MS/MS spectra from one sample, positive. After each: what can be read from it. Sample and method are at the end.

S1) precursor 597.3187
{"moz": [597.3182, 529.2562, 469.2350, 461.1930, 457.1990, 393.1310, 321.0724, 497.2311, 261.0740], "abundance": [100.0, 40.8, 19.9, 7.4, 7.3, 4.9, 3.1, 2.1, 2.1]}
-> Likely formula C36H46O6 ([M+Na]+, ion C36H46NaO6+). This ion alone may not settle the call. Confidence 0.79. RT = 384 s.
Peak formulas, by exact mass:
  597.3182 C36H46NaO6+ (precursor)
  529.2562 C31H38NaO6+ loss of C5H8
  497.2311 C30H34NaO5+ loss of C6H12O
  469.2350 C29H34NaO4+ loss of C7H12O2
  457.1990 C27H30NaO5+ loss of C9H16O
  393.1310 C21H22NaO6+
  261.0740 C12H14NaO5+

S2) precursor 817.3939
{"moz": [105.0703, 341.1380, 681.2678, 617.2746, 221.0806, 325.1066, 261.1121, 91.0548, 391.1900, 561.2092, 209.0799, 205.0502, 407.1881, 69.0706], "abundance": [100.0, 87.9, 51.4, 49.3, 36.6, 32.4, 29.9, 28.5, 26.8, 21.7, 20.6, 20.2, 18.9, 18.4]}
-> Low-mass fragments fit 105.0703 C8H9+, 91.0548 C7H7+, 69.0706 C5H9+. Often a marker: 91.0548 (benzyl or tropylium); isomers are possible. RT = 387 s

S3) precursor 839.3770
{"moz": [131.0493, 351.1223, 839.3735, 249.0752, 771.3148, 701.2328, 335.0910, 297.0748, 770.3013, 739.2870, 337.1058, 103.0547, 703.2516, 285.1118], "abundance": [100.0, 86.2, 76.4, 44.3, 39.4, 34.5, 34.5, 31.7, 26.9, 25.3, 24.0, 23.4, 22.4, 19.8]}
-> Low-mass fragments fit 103.0547 C8H7+. RT = 388 s

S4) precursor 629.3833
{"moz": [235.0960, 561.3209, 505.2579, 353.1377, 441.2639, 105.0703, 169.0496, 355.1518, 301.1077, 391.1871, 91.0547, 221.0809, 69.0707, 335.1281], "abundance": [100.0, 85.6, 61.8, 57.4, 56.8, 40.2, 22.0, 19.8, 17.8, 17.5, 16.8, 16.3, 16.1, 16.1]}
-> Low-mass fragments fit 105.0703 C8H9+, 91.0547 C7H7+, 69.0707 C5H9+. Often a marker: 91.0547 (benzyl or tropylium); isomers are possible. RT = 388 s

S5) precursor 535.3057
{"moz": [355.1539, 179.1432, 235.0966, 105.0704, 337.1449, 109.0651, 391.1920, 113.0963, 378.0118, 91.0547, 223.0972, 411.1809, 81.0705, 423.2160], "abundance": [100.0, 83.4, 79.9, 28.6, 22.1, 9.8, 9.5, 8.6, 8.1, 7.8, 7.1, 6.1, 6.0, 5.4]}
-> Low-mass fragments fit 113.0963 C7H13O+, 109.0651 C7H9O+, 105.0704 C8H9+, 91.0547 C7H7+, 81.0705 C6H9+. RT = 392 s

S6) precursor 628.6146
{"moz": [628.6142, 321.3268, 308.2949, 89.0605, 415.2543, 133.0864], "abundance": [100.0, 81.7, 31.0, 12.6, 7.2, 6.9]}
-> Low-mass fragments fit 133.0864 C6H13O3+, 89.0605 C4H9O2+. Often a marker: 89.0605 (polyethylene glycol unit); isomers are possible. RT = 393 s

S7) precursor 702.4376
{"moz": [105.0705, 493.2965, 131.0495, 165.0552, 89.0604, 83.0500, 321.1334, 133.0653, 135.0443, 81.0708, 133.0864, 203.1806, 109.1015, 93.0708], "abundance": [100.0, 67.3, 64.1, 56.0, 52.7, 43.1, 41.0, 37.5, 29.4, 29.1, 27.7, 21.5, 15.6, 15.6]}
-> Low-mass fragments fit 133.0864 C6H13O3+, 109.1015 C8H13+, 105.0705 C8H9+, 93.0708 C7H9+, 89.0604 C4H9O2+, 83.0500 C5H7O+, 81.0708 C6H9+. Often a marker: 133.0864 (polyethylene glycol unit), 89.0604 (polyethylene glycol unit); isomers are possible. RT = 394 s

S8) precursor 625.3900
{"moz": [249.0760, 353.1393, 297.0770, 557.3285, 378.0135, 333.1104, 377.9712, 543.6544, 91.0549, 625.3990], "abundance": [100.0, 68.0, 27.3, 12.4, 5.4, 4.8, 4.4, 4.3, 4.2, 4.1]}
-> Mass differences fit C5H8 to 557.3285. Tentative formulas, best first: C41H53O5+ (67% of fragment height). RT = 401 s

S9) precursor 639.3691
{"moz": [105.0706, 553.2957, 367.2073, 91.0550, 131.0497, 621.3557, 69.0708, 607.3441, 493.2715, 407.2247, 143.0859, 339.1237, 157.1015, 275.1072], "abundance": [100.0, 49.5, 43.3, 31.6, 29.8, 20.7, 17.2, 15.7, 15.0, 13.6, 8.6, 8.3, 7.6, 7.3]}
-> Mass differences fit CH4O to 607.3441. Tentative formulas, best first: C41H51O6+ (83% of fragment height). Under C41H51O6+: peaks explained: 607.3441 C40H47O5+, 553.2957 C36H41O5+, 407.2247 C26H31O4+, 367.2073 C27H27O+, 339.1237 C20H19O5+, 275.1072 C19H15O2+, 157.1015 C12H13+, 143.0859 C11H11+, 131.0497 C9H7O+, 105.0706 C8H9+, 91.0550 C7H7+, 69.0708 C5H9+. RT = 402 s

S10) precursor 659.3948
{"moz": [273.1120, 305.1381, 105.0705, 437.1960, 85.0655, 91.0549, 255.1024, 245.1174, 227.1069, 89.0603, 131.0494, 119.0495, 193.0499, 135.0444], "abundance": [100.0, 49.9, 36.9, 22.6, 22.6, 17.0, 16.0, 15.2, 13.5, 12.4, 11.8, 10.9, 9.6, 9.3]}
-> Low-mass fragments fit 105.0705 C8H9+, 91.0549 C7H7+, 89.0603 C4H9O2+, 85.0655 C5H9O+. Often a marker: 91.0549 (benzyl or tropylium); isomers are possible. Tentative formulas, best first: C33H59N2O9S+ (96% of fragment height). RT = 404 s

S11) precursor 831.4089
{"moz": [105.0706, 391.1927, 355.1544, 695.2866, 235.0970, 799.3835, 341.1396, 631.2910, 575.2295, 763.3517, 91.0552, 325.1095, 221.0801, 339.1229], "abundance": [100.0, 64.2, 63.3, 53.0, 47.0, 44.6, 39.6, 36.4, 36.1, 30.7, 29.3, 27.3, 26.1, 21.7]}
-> Mass differences fit C5H8 to 763.3517. Low-mass fragments fit 105.0706 C8H9+, 91.0552 C7H7+. Often a marker: 91.0552 (benzyl or tropylium); isomers are possible. RT = 405 s

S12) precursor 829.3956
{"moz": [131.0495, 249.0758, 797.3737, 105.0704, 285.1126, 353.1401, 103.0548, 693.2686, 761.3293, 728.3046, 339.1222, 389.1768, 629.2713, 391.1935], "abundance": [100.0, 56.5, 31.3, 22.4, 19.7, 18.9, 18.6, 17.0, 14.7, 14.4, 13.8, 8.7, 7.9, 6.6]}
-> Mass differences fit CH4O to 797.3737. Low-mass fragments fit 105.0704 C8H9+, 103.0548 C8H7+. RT = 408 s

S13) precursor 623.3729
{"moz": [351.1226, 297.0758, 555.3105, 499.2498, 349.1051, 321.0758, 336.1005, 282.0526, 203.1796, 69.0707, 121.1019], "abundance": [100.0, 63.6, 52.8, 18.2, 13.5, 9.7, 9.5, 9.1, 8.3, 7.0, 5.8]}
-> Low-mass fragments fit 121.1019 C9H13+, 69.0707 C5H9+. Tentative formulas, best first: C33H55N2O7S+ (98% of fragment height). RT = 408 s

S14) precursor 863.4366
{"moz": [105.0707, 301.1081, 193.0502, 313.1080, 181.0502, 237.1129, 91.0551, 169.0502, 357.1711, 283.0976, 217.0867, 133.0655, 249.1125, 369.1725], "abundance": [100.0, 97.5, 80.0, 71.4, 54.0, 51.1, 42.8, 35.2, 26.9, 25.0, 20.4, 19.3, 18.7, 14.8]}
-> Low-mass fragments fit 105.0707 C8H9+, 91.0551 C7H7+. Often a marker: 91.0551 (benzyl or tropylium); isomers are possible. RT = 411 s

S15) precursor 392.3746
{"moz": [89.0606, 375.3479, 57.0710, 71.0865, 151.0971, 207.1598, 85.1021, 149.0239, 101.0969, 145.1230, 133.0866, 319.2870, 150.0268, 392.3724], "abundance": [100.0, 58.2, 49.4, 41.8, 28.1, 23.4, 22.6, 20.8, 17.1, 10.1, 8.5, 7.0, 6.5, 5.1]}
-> Tentatively 1-[2-[2-(2-butoxyethoxy)ethoxy]ethoxy]dodecane, CCCCCCCCCCCCOCCOCCOCCOCCCC or a related isomer (C22H46O4, [M+NH4]+). Class: Organooxygen compounds. Confidence 0.67. RT = 412 s.
Candidates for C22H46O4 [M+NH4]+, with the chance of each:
  1-[2-[2-(2-butoxyethoxy)ethoxy]ethoxy]dodecane, CCCCCCCCCCCCOCCOCCOCCOCCCC (67%)
  other (33%)
Peak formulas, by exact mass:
  392.3724 C22H50NO4+ (precursor)
  375.3479 C22H47O4+ loss of NH3
  207.1598 C10H23O4+ loss of C12H27N
  151.0971 C6H15O4+
  145.1230 C8H17O2+
  101.0969 C6H13O+
  85.1021 C6H13+
  71.0865 C5H11+
  57.0710 C4H9+

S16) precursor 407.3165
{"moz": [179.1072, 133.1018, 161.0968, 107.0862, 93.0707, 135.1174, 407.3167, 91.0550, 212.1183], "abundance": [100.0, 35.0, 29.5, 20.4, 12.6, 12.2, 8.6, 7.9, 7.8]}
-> Likely formula C25H42O4 ([M+H]+, ion C25H43O4+). Confidence 0.89. RT = 413 s.
Candidates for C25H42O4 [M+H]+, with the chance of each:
  CCCCCCCCCCCCCC(=O)OC1CC(C)(C)C2=CC(=O)OC2(C)C1 (in silico) (21%)
  other (79%)
Peak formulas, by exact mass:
  407.3167 C25H43O4+ (precursor)
  179.1072 C11H15O2+
  161.0968 C11H13O+
  135.1174 C10H15+
  133.1018 C10H13+
  107.0862 C8H11+
  93.0707 C7H9+
  91.0550 C7H7+

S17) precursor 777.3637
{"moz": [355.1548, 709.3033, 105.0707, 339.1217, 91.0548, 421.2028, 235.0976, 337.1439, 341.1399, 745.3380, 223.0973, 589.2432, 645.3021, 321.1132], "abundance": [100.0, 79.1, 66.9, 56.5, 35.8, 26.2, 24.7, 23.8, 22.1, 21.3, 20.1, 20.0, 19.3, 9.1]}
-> Mass differences fit C5H8 to 709.3033. Low-mass fragments fit 105.0707 C8H9+, 91.0548 C7H7+. Often a marker: 91.0548 (benzyl or tropylium); isomers are possible. RT = 414 s

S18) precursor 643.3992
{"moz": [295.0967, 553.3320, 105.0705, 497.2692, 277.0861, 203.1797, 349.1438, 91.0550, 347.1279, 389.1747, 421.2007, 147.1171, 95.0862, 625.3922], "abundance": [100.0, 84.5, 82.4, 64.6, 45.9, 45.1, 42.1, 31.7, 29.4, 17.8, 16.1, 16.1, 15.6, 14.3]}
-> Mass differences fit H2O to 625.3922. Tentative formulas, best first: C41H55O6+ (96% of fragment height). If right, neutral C41H54O6, [M+H]+. Under C41H55O6+: assigned ions: 625.3922 C41H53O5+, 553.3320 C37H45O4+, 497.2692 C33H37O4+, 389.1747 C25H25O4+, 349.1438 C22H21O4+, 347.1279 C22H19O4+, 295.0967 C18H15O4+, 277.0861 C18H13O3+, 203.1797 C15H23+, 147.1171 C11H15+, 105.0705 C8H9+, 95.0862 C7H11+, 91.0550 C7H7+. RT = 415 s

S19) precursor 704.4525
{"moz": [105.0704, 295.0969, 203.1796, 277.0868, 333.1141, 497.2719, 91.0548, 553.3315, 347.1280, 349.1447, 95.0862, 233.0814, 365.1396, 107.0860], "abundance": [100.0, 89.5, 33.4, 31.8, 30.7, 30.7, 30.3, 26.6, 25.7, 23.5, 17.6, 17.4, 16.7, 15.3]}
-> Low-mass fragments fit 107.0860 C8H11+, 105.0704 C8H9+, 95.0862 C7H11+, 91.0548 C7H7+. Often a marker: 91.0548 (benzyl or tropylium); isomers are possible. RT = 416 s

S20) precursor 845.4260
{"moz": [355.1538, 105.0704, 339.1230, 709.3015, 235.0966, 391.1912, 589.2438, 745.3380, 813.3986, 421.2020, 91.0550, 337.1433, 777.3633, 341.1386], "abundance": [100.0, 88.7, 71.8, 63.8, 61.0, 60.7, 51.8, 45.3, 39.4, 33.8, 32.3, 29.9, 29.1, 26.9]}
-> Low-mass fragments fit 105.0704 C8H9+, 91.0550 C7H7+. Often a marker: 91.0550 (benzyl or tropylium); isomers are possible. RT = 416 s

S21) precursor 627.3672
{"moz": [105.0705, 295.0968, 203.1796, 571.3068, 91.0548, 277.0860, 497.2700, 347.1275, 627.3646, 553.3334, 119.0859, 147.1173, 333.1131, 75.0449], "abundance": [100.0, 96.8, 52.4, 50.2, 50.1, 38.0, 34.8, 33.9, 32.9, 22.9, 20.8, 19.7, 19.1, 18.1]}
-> Mass differences fit C4H8 to 571.3068. Low-mass fragments fit 147.1173 C11H15+, 119.0859 C9H11+, 105.0705 C8H9+, 91.0548 C7H7+, 75.0449 C3H7O2+. Often a marker: 91.0548 (benzyl or tropylium); isomers are possible. RT = 416 s

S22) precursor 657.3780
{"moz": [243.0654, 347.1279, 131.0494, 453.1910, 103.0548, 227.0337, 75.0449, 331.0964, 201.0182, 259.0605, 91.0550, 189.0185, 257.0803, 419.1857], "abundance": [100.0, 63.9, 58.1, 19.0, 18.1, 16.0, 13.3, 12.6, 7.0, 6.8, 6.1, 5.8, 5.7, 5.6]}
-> Low-mass fragments fit 103.0548 C8H7+, 91.0550 C7H7+, 75.0449 C3H7O2+. RT = 417 s

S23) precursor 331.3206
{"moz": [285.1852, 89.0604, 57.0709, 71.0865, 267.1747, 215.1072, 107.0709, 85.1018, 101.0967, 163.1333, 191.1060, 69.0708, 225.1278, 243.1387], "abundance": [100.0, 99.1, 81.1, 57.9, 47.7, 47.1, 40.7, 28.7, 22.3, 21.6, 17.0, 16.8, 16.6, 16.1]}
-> Likely formula C20H42O3 ([M+H]+, ion C20H43O3+). Class: Organooxygen compounds. Confidence 0.92. RT = 417 s.
Candidates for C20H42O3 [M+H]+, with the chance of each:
  1-[2-(2-butoxyethoxy)ethoxy]dodecane, CCCCCCCCCCCCOCCOCCOCCCC (49%)
  2-(2-hexadecoxyethoxy)ethanol, CCCCCCCCCCCCCCCCOCCOCCO (9%)
  other (42%)
Peak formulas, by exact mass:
  163.1333 C8H19O3+ loss of C12H24
  107.0709 C4H11O3+
  101.0967 C6H13O+
  85.1018 C6H13+
  71.0865 C5H11+
  69.0708 C5H9+
  57.0709 C4H9+

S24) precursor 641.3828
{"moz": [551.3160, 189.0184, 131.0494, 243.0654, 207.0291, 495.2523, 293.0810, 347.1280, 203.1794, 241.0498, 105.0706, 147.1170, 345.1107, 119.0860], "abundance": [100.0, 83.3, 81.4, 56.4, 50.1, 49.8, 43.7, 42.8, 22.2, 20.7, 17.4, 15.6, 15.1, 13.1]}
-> Low-mass fragments fit 147.1170 C11H15+, 119.0860 C9H11+, 105.0706 C8H9+. Tentative formulas, best first: C34H58O9P+ (100% of fragment height). RT = 419 s

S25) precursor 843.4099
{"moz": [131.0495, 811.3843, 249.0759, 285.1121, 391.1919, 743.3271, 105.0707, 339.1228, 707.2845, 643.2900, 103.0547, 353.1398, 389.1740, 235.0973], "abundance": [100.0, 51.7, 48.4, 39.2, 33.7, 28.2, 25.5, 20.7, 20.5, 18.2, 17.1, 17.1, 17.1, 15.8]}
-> Low-mass fragments fit 105.0707 C8H9+, 103.0547 C8H7+. RT = 420 s

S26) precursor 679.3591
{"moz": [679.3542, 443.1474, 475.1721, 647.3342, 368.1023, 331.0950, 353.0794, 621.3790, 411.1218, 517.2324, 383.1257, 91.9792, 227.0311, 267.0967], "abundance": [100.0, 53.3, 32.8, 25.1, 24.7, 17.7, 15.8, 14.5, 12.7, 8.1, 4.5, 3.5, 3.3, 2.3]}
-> Mass differences fit CH4O to 647.3342. Tentative formulas, best first: C38H51N2O9+ (79% of fragment height). RT = 420 s

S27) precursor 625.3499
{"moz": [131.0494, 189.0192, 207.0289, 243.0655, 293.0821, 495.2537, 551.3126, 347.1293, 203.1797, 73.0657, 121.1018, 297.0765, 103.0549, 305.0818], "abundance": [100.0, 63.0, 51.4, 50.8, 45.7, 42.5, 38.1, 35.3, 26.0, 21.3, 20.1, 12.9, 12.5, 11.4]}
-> Low-mass fragments fit 121.1018 C9H13+, 103.0549 C8H7+, 73.0657 C4H9O+. RT = 420 s

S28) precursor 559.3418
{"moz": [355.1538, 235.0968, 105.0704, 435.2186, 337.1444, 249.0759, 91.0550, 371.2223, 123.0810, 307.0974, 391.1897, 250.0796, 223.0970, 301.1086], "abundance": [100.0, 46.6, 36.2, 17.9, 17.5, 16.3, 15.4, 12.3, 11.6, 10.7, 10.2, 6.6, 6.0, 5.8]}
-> Low-mass fragments fit 123.0810 C8H11O+, 105.0704 C8H9+, 91.0550 C7H7+. Often a marker: 91.0550 (benzyl or tropylium); isomers are possible. RT = 427 s

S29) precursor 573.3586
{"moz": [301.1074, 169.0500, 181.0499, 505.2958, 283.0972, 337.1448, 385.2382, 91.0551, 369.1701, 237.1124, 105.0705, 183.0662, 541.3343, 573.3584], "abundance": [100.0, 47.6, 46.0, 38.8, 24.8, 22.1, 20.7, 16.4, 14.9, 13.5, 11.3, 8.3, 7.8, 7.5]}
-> Low-mass fragments fit 105.0705 C8H9+, 91.0551 C7H7+. Often a marker: 91.0551 (benzyl or tropylium); isomers are possible. Tentative formulas, best first: C37H49O5+ (91% of fragment height). RT = 429 s

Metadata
Species: Secamone ligustrifolia
MS platform: Q Exactive
Study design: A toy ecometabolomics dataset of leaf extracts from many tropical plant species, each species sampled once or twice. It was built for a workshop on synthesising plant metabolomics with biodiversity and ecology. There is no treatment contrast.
Extract: ethyl acetate (100%)
Method: Q Exactive, reverse phase C18, ESI positive
Material: leaves
Dataset: sdiv ecometabolomics toydataset
Repository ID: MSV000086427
